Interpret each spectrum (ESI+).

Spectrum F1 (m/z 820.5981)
89.060 10 C4H9O2+
99.081 6 C6H11O+
101.097 6 C6H13O+
115.076 20 C6H11O2+
117.091 100 C6H13O2+
124.095 5
146.005 6
175.133 44 C9H19O3+
233.174 16 C12H25O4+
241.099 5
479.928 5
501.536 5
Call: Ion formula probably C40H86NO15+. RT 9.8 min.
Chance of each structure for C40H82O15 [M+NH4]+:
- COCC(O)COC(C)COC(C)COC(C)COC(C)COC(C)COC(C)COC(C)COC(C)COC(C)COC(C)COC(C)COC(C)CO: 36%
- other: 64%

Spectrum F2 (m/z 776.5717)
99.081 5 C6H11O+
115.076 23 C6H11O2+
117.091 100 C6H13O2+
175.133 41 C9H19O3+
233.174 13 C12H25O4+
291.216 5
Call: Likely formula C38H78O14 ([M+NH4]+, ion C38H82NO14+). RT 9.8 min.
Chance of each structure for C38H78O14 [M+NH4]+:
- CCOCC(O)COC(C)COC(C)COC(C)COC(C)COC(C)COC(C)COC(C)COC(C)COC(C)COC(C)COC(C)CO: 13%
- CC(O)COC(C)COC(C)COC(C)COC(C)COC(C)COC(C)COC(C)COC(C)COC(C)COC(C)COC(C)COCCO (in silico): 8%
- CC(CO)OCC(C)OCC(C)OCC(C)OCC(C)OCC(C)OCC(C)OCC(C)OCC(C)OCC(C)OCC(C)OCC(C)OCCO (in silico): 6%
- other: 73%

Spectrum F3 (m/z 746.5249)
103.076 12 C5H11O2+
117.091 12 C6H13O2+
131.070 100 C6H11O3+
175.133 6 C9H19O3+
189.112 4 C9H17O4+
Call: Likely formula C36H72O14 ([M+NH4]+, ion C36H76NO14+). RT 9.8 min.
Chance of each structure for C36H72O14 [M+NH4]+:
- CC(O)COC(C)COC(C)COC(C)COC(C)COC(C)COC(C)COC(C)COC(C)COC(C)COC(C)COC(C)C(=O)O (in silico): 10%
- CC(O)COC(C)COC(C)COC(C)COC(C)COC(C)COC(C)COC(C)COC(C)COC(C)COC(C)COCCC(=O)O: 5%
- other: 85%

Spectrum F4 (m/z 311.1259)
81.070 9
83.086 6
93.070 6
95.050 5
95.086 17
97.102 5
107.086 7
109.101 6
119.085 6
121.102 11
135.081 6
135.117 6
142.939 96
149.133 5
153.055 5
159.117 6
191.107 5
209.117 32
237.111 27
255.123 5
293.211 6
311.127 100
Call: Fragments with one fitting formula: 159.117 C12H15+, 153.055 C8H9O3+, 149.133 C11H17+, 135.117 C10H15+, 135.081 C9H11O+, 121.102 C9H13+, 119.085 C9H11+, 109.101 C8H13+, 107.086 C8H11+, 97.102 C7H13+, 95.086 C7H11+, 95.050 C6H7O+, 93.070 C7H9+, 83.086 C6H11+, 81.070 C6H9+. RT 9.8 min.

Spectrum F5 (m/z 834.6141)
101.096 4 C6H13O+
103.076 5 C5H11O2+
115.075 25 C6H11O2+
117.091 100 C6H13O2+
175.133 35 C9H19O3+
233.174 11
Call: Ion formula probably C41H88NO15+. RT 10.0 min.
Chance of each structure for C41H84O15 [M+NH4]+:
- CCOCC(O)COC(C)COC(C)COC(C)COC(C)COC(C)COC(C)COC(C)COC(C)COC(C)COC(C)COC(C)COC(C)CO: 9%
- CC(O)COC(C)COC(C)COC(C)COC(C)COC(C)COC(C)COC(C)COC(C)COC(C)COC(C)COC(C)COC(C)COCCO (in silico): 9%
- other: 82%

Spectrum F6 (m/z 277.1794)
179.107 12 C11H15O2+
235.169 100 C15H23O2+
277.180 81 C17H25O3+ precursor
Call: Likely formula C17H24O3 ([M+H]+, ion C17H25O3+). RT 10.4 min.
Chance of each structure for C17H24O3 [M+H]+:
- (3,6-ditert-butyl-2-formylphenyl) acetate, CC(=O)Oc1c(C(C)(C)C)ccc(C(C)(C)C)c1C=O: 9%
- (2,6-ditert-butyl-4-formylphenyl) acetate, CC(=O)Oc1c(C(C)(C)C)cc(C=O)cc1C(C)(C)C: 4%
- CC(=O)OC=C1C=C(C(C)(C)C)C(=O)C(C(C)(C)C)=C1: 3%
- other: 84%

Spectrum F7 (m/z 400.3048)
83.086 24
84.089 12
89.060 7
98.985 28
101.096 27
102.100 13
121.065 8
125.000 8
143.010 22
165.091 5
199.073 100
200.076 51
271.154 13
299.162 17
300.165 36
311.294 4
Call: Likely formula C22H38O5 ([M+NH4]+, ion C22H42NO5+). Some main peaks are unassigned, so the spectrum may be mixed. RT 10.4 min.

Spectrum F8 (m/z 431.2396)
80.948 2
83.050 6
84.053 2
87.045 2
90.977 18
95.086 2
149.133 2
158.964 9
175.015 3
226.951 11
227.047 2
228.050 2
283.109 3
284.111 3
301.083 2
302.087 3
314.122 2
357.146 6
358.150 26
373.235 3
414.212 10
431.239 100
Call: Ion formula C23H36NaO6+; adduct and structure open. This ion alone may not settle the call. RT 10.4 min.

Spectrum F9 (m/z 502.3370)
87.045 64 C4H7O2+
89.060 27 C4H9O2+
103.039 100 C4H7O3+
121.065 40 C8H9O+
131.070 39 C6H11O3+
133.087 19
135.081 25 C9H11O+
147.065 8 C6H11O4+
147.081 8 C10H11O+
149.096 6 C10H13O+
165.091 27 C10H13O2+
175.096 8 C8H15O4+
179.107 14 C11H15O2+
209.116 10
221.117 13
233.190 8 C16H25O+
241.143 27 C13H21O4+
277.215 9
295.155 7
309.170 7
373.186 25 C18H29O8+
502.333 9 C26H48NO8+ precursor
Call: Tentatively CC(C)(C)CC(C)(C)c1ccc(OCCOCCOCCOCCOCCOCC(=O)O)cc1 (C26H44O8, [M+NH4]+). RT 10.4 min.
Chance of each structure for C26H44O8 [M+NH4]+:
- CC(C)(C)CC(C)(C)c1ccc(OCCOCCOCCOCCOCCOCC(=O)O)cc1: 58%
- CCCCCCCCc1ccc(OCCOCCOCCOCCOCCOCC(=O)O)cc1: 12%
- CCCCCC(C)(C)c1ccc(OCCOCCOCCOCCOCCOCC(=O)O)cc1: 3%
- other: 27%

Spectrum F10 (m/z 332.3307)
91.055 6 C7H7+
119.086 100 C9H11+
212.237 14 C14H30N+
332.331 41 C23H42N+ precursor
Call: Likely dodecyl-[(4-ethylphenyl)methyl]-dimethylazanium, CCCCCCCCCCCC[N+](C)(C)Cc1ccc(CC)cc1 or a close isomer (C23H42N, [M]+). RT 10.5 min.
Chance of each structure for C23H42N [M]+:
- dodecyl-[(4-ethylphenyl)methyl]-dimethylazanium, CCCCCCCCCCCC[N+](C)(C)Cc1ccc(CC)cc1: 72%
- other: 28%

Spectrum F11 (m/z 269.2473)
79.055 7 C6H7+
81.070 29 C6H9+
83.086 31 C6H11+
85.065 11 C5H9O+
93.070 11 C7H9+
95.086 46 C7H11+
97.102 19 C7H13+
107.086 27 C8H11+
109.102 100 C8H13+
111.117 24 C8H15+
121.101 33 C9H13+
123.117 83 C9H15+
127.112 25 C8H15O+
135.117 18 C10H15+
137.133 43 C10H17+
149.133 31
151.148 16 C11H19+
163.148 22
177.164 19
191.180 26 C14H23+
233.226 20
269.247 12 C17H33O2+ precursor
Call: Likely formula C17H32O2 ([M+H]+, ion C17H33O2+). RT 10.5 min.

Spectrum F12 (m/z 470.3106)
87.045 37 C4H7O2+
89.060 9
103.039 100 C4H7O3+
121.065 13 C8H9O+
131.070 7 C6H11O3+
133.086 11
135.081 12 C9H11O+
147.066 7 C6H11O4+
147.081 38 C10H11O+
159.080 11 C11H11O+
161.096 11 C11H13O+
175.112 8 C12H15O+
197.118 6 C11H17O3+
223.132 17
245.190 20 C17H25O+
289.216 12
301.216 7
309.170 7 C17H25O5+
321.243 11 C20H33O3+
355.174 9
407.280 10 C24H39O5+
453.284 40
Call: Likely formula C25H40O7 ([M+NH4]+, ion C25H44NO7+). RT 10.5 min.

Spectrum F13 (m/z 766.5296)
85.102 17 C6H13+
87.045 26 C4H7O2+
89.060 100 C4H9O2+
121.065 15 C8H9O+
131.070 12 C6H11O3+
133.086 61
135.081 9 C9H11O+
147.080 11 C10H11O+
149.096 13 C10H13O+
163.111 9 C11H15O+
165.091 5 C10H13O2+
175.097 5 C8H15O4+
177.113 15 C8H17O4+
247.205 18
291.232 24 C19H31O2+
Call: [M+NH4]+ of C39H72O13; a weak lead is CCCCCCCCCc1ccc(OCCOCCOCCOCCOCCOCCOCCOCCOCCOCCOCCOCCO)cc1 or something close to it. RT 10.6 min.
Chance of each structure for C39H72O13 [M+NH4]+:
- CCCCCCCCCc1ccc(OCCOCCOCCOCCOCCOCCOCCOCCOCCOCCOCCOCCO)cc1: 33%
- CCCCCCC(C)(C)c1ccc(OCCOCCOCCOCCOCCOCCOCCOCCOCCOCCOCCOCCO)cc1: 4%
- other: 63%

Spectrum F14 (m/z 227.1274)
89.060 22 C4H9O2+ (*CCOCCO)
90.977 17
91.055 9 C7H7+
93.070 31 C7H9+
95.050 13 C6H7O+ (*Oc1ccccc1)
103.055 6 C8H7+
121.065 100 C8H9O+ (*CCOc1ccccc1)
165.091 14 C10H13O2+ (*CCOCCOc1ccccc1)
Call: Likely 2-[2-(2-phenoxyethoxy)ethoxy]ethanol, OCCOCCOCCOc1ccccc1 (C12H18O4, [M+H]+). Class: Phenol ethers. RT 10.7 min.
Chance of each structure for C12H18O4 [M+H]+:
- 2-[2-(2-phenoxyethoxy)ethoxy]ethanol, OCCOCCOCCOc1ccccc1: 74%
- other: 26%

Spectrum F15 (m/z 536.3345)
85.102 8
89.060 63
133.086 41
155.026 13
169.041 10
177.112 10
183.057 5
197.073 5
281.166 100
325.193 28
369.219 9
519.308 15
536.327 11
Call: Fragments with one fitting formula: 89.060 C4H9O2+, 85.102 C6H13+. Often a marker: 89.060 (polyethylene glycol unit); isomers are possible. RT 10.8 min.

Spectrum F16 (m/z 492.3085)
85.102 9 C6H13+
89.060 85
133.086 52
155.026 26 C8H8ClO+
169.041 13 C9H10ClO+
177.112 10
183.057 9 C10H12ClO+
197.073 6 C11H14ClO+
199.053 4 C10H12ClO2+
243.078 4 C12H16ClO3+
261.089 5 C12H18ClO4+
281.166 100
325.193 23
349.140 13
369.218 8
475.282 25
492.302 41
Call: Likely formula C25H43ClO6 ([M+NH4]+, ion C25H47ClNO6+). RT 10.8 min.
Chance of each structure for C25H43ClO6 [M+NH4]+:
- CCCCCCCCCc1ccc(OCCOCCOCCOCCOCCO)c(Cl)c1 (in silico): 13%
- CCCCCCC(C)(C)c1ccc(OCCOCCOCCOCCOCCO)c(Cl)c1 (in silico): 5%
- other: 82%

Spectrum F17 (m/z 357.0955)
81.070 5 C6H9+
95.086 5 C7H11+
107.086 5 C8H11+
109.102 5 C8H13+
119.086 5 C9H11+
121.101 6 C9H13+
221.107 16 C15H13N2+
236.131 100 C16H16N2+•
263.154 9
278.177 25
299.018 30 C15H12BrN2+
314.007 5
314.041 71 C16H15BrN2+•
315.049 60 C16H16BrN2+
342.027 5
357.096 40 C19H22BrN2+ precursor
Call: Ion formula probably C19H22BrN2+. RT 10.9 min.

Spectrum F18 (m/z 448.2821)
85.102 19 C6H13+
89.060 73
120.058 6
127.031 12 C7H8Cl+
133.086 28
155.026 100 C8H8ClO+
169.042 7 C9H10ClO+
181.042 5 C10H10ClO+
183.057 12 C10H12ClO+
199.052 38 C10H12ClO2+
217.063 5 C10H14ClO3+
243.078 15 C12H16ClO3+
261.089 7 C12H18ClO4+
305.115 74
313.132 6
431.255 8
Call: Ion formula probably C23H43ClNO5+. RT 10.9 min.

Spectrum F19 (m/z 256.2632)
78.976 1
83.086 1 C6H11+
85.102 1 C6H13+
86.061 1 C4H8NO+
88.076 10 C4H10NO+
95.086 1 C7H11+
97.102 1 C7H13+
102.092 7 C5H12NO+
116.107 2 C6H14NO+
130.123 1 C7H16NO+
144.138 1 C8H18NO+
158.154 1 C9H20NO+
161.081 1
172.169 1 C10H22NO+
186.185 1 C11H24NO+
214.109 1
241.120 1
256.263 100 C16H34NO+ precursor
Call: Likely Palmitamide, CCCCCCCCCCCCCCCC(N)=O or a close isomer (C16H33NO, [M+H]+). Class: Fatty Acyls. RT 11.2 min.
Chance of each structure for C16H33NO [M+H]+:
- Palmitamide, CCCCCCCCCCCCCCCC(N)=O: 76%
- other: 24%

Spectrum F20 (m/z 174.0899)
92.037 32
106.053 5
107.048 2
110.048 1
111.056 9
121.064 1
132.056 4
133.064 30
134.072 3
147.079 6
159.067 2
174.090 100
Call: Mass differences fit HCN to 147.079. Fragments with one fitting formula: 159.067 C8H7N4+, 134.072 C7H8N3+, 132.056 C7H6N3+. RT 11.2 min.

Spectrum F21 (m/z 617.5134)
79.055 19 C6H7+
81.070 49 C6H9+
83.086 12 C6H11+
93.070 27 C7H9+
95.086 51 C7H11+
97.102 9 C7H13+
107.086 21 C8H11+
109.101 25 C8H13+
119.086 13 C9H11+
121.101 23 C9H13+
123.117 10 C9H15+
133.101 9
135.117 12 C10H15+
145.101 14 C11H13+
147.117 8 C11H15+
149.132 14 C11H17+
163.148 10 C12H19+
313.134 8
337.273 25
525.460 8
599.502 31
617.513 100 C39H69O5+ precursor
Call: Ion formula probably C39H69O5+. RT 11.8 min.

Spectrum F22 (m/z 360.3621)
91.055 7 C7H7+
117.070 4 C9H9+
119.086 100 C9H11+
240.268 18 C16H34N+
360.363 44 C25H46N+ precursor
Call: [M]+ of C25H46N; a weak lead is (4-ethylphenyl)methyl-dimethyl-tetradecylazanium, CCCCCCCCCCCCCC[N+](C)(C)Cc1ccc(CC)cc1 or something close to it. Class: Benzene and substituted derivatives. RT 13.0 min.
Chance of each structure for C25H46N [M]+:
- (4-ethylphenyl)methyl-dimethyl-tetradecylazanium, CCCCCCCCCCCCCC[N+](C)(C)Cc1ccc(CC)cc1: 37%
- other: 63%

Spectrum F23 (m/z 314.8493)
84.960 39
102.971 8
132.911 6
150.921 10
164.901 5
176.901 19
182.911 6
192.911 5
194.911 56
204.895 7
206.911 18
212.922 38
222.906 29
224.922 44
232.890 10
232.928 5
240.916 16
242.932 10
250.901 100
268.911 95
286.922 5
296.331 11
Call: Likely inorganic or metal-containing ion. RT 13.1 min.

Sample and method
Source given for the study: environmental samples
MS platform: Q Exactive
Preparation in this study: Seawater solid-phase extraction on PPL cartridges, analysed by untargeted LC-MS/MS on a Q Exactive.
Material: coastal sea water DOM
Extract: PPL solid-phase extraction
Data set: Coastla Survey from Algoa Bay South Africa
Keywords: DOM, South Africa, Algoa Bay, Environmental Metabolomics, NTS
